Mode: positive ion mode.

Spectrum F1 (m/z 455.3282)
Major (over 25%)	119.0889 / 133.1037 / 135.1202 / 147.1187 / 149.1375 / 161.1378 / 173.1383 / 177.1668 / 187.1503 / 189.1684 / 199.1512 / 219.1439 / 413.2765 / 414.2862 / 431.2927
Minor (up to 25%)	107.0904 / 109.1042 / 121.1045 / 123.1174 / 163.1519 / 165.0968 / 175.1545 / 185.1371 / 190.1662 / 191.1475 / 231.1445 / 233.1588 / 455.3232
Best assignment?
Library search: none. No formula scored well. Fragments with one fitting formula: 173.1383 C7H17N4O+, 123.1174 C9H15+. It comes off at 8.3 min.

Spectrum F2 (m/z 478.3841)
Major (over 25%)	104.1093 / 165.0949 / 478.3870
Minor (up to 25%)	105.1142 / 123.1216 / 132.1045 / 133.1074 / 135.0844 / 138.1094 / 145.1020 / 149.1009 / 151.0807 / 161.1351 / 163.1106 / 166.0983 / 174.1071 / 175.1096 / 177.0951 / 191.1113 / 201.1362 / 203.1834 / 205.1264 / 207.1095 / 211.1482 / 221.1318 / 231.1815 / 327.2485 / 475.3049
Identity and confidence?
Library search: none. No formula scored well. Fragments with one fitting formula: 145.1020 C11H13+. It comes off at 8.3 min.

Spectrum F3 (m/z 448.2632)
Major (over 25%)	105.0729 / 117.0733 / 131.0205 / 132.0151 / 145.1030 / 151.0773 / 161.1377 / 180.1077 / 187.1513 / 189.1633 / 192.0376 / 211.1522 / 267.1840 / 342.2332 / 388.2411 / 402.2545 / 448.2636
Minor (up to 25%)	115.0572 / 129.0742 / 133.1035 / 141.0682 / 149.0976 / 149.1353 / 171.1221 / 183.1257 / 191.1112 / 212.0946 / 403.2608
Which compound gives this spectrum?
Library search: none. No formula scored well. Mass differences fit CH2O2 to 402.2545, C2H4O2 to 388.2411. It comes off at 8.3 min.

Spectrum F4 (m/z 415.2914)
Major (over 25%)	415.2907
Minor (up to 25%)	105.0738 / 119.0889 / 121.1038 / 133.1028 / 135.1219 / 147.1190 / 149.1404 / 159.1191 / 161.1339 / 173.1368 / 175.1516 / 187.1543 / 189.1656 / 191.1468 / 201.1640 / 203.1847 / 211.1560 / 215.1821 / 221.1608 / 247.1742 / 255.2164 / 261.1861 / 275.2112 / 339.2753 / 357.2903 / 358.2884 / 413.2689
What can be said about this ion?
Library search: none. No formula scored well. Fragments with one fitting formula: 149.1404 C5H17N4O+. It comes off at 8.4 min.

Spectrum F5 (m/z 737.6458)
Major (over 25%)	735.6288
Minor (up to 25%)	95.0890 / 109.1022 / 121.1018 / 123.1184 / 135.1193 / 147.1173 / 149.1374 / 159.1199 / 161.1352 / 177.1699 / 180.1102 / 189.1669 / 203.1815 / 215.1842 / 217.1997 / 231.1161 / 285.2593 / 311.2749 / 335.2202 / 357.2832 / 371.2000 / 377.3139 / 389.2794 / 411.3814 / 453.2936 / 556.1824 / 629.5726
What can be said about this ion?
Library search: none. No formula scored well. Fragments with one fitting formula: 147.1173 C11H15+, 121.1018 C9H13+, 109.1022 C8H13+. It comes off at 8.7 min.

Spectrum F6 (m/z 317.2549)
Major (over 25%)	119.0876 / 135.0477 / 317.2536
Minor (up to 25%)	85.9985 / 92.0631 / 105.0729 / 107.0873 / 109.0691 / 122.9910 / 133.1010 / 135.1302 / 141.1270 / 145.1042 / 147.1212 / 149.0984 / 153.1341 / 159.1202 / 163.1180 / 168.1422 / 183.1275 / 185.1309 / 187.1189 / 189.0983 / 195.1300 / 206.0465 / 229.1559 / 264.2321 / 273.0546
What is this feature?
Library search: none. No formula scored well. It comes off at 8.9 min.

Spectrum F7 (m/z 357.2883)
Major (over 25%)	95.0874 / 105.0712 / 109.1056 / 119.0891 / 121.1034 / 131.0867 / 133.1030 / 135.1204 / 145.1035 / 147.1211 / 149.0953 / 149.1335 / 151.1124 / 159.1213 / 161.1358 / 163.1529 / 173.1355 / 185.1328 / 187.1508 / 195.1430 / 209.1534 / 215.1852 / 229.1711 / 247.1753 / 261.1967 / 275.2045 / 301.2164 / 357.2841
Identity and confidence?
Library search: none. No formula scored well. Fragments with one fitting formula: 151.1124 C10H15O+, 149.1335 C11H17+. It comes off at 8.9 min.

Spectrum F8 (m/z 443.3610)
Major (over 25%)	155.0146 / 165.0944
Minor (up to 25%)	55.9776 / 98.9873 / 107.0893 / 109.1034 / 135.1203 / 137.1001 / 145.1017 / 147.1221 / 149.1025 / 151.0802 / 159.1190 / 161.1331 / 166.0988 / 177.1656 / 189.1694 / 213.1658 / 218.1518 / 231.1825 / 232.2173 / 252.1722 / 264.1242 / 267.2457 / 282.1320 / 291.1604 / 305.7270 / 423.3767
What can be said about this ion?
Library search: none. No formula scored well. Fragments with one fitting formula: 161.1331 C12H17+, 145.1017 C11H13+. It comes off at 8.9 min.

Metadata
Organisms in the study include: Homo sapiens, Rattus norvegicus
Instrument: maXis
Preparation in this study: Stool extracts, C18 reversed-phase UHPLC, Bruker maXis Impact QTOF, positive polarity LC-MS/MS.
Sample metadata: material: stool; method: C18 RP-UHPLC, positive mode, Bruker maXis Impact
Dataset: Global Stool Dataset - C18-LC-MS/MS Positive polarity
Tags: Stool
Repository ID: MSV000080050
